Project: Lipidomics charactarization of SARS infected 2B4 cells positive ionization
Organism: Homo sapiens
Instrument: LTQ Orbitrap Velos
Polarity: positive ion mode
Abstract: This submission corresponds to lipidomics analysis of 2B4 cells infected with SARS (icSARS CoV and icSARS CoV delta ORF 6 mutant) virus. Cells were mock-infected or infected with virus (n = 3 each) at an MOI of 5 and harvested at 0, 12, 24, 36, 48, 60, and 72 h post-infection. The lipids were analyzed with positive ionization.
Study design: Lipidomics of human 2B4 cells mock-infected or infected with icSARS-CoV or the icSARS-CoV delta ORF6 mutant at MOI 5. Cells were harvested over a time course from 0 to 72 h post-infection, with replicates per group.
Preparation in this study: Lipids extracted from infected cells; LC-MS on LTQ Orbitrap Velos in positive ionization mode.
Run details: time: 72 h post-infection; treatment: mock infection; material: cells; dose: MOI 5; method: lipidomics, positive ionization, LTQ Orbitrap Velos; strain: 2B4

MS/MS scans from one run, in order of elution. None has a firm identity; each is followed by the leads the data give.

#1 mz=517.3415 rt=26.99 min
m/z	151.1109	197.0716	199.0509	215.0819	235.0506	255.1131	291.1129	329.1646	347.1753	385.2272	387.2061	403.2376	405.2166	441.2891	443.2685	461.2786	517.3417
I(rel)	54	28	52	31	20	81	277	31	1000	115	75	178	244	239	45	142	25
Mass differences fit C4H8 to 461.2786. Ion formula probably C31H50O4P+.

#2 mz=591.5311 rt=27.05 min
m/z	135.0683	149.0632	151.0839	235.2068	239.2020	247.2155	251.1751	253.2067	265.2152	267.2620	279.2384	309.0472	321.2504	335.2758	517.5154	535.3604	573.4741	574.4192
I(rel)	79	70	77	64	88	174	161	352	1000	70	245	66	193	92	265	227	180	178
Ion formula probably C38H71O4+.

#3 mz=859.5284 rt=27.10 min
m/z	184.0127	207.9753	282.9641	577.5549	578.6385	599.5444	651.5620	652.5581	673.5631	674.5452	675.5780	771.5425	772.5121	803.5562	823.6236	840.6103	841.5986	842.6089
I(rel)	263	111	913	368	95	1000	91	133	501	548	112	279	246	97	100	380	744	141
Ion formula probably C43H81NaO13P+. A better scan would help confirm this.

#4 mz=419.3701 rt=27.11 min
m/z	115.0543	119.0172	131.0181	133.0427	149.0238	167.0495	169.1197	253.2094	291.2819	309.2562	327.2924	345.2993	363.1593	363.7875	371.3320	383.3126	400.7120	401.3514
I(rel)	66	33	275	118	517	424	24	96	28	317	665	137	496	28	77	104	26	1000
The ion is C24H51O5+. A better scan would help confirm this. Some main peaks are unassigned, so the spectrum may be mixed.

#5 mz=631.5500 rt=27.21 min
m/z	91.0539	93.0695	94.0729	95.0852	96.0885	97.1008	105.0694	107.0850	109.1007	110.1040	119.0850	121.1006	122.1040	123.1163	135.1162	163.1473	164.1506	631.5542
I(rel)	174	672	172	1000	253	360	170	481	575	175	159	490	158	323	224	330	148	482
Fragments with one fitting formula: 121.1006 C9H13+, 109.1007 C8H13+, 107.0850 C8H11+, 95.0852 C7H11+, 93.0695 C7H9+.

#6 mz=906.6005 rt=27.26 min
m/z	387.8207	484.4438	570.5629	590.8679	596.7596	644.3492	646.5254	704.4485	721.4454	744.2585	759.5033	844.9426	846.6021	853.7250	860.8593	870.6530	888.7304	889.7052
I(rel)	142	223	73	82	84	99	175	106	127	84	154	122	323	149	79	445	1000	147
Ion formula probably C47H89NO13P+. This ion alone may not settle the call. Some main peaks are unassigned, so the spectrum may be mixed.

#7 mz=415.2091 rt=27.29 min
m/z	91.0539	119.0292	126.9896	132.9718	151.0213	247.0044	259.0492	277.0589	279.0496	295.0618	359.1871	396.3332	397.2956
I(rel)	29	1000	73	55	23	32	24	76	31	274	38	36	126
The ion is C24H31O6+. A better scan would help confirm this. Some main peaks are unassigned, so the spectrum may be mixed.

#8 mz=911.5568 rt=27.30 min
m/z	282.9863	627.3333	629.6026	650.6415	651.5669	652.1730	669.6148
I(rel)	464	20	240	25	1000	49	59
Likely the lipid PI 38:3 (C47H85O13P, [M+Na]+). A better scan would help confirm this.
